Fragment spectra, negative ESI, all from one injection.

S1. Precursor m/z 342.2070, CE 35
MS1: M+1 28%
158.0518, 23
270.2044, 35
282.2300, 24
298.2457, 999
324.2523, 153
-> Best ion formula, uncertain: C21H28NO3-. This scan alone may not settle the call. Some main peaks are unassigned, so the spectrum may be mixed. Retention time: 5334 s.

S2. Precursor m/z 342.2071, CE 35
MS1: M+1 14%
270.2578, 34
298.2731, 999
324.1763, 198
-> Best ion formula, uncertain: C21H28NO3-. This scan alone may not settle the call. Some main peaks are unassigned, so the spectrum may be mixed. Retention time: 5336 s.

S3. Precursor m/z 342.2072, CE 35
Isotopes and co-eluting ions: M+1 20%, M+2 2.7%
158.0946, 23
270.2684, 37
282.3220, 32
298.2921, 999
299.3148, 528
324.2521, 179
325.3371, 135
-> Best ion formula, uncertain: C21H28NO3-. This scan alone may not settle the call. Some main peaks are unassigned, so the spectrum may be mixed. Retention time: 5339 s.

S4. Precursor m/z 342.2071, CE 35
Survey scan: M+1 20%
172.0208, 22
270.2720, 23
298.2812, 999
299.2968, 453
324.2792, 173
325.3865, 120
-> Best ion formula, uncertain: C21H28NO3-. This scan alone may not settle the call. Some main peaks are unassigned, so the spectrum may be mixed. Retention time: 5341 s.

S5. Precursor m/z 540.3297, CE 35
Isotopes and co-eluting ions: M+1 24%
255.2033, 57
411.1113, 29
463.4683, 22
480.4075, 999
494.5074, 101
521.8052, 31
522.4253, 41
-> The ion is C25H51NO9P-. This scan alone may not settle the call. Some main peaks are unassigned, so the spectrum may be mixed. Retention time: 5355 s.

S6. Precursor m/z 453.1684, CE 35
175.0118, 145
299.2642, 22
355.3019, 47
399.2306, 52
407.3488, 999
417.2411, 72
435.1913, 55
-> Best ion formula, uncertain: C23H30ClO7-. This ion alone may not settle the call. Some main peaks are unassigned, so the spectrum may be mixed. The spectrum may be mixed. Retention time: 5363 s.

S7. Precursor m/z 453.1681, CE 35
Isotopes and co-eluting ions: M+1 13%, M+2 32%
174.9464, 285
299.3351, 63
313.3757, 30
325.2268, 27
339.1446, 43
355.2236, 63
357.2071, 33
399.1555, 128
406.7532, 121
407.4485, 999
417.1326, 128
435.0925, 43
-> Best ion formula, uncertain: C23H30ClO7-. This ion alone may not settle the call. Some main peaks are unassigned, so the spectrum may be mixed. Retention time: 5365 s.

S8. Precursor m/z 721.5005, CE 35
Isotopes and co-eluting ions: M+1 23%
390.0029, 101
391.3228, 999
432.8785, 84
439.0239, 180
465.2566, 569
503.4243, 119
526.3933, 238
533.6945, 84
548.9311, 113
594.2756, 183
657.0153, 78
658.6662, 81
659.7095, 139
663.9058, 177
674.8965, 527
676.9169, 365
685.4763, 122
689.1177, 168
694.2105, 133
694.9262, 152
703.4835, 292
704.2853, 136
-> Best ion formula, uncertain: C38H74O10P-. Some main peaks are unassigned, so the spectrum may be mixed. Retention time: 5366 s.

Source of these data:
Listed for the study as a whole: Petroselinum crispum, blank sample
Acquired on: LTQ-FT (Thermo Fisher Scientific)
Run details: tissue: root; organism: Petroselinum crispum; cultivar: Paramount; treatment: cultivation shelf grown
Title: LC-MS analysis of parsley
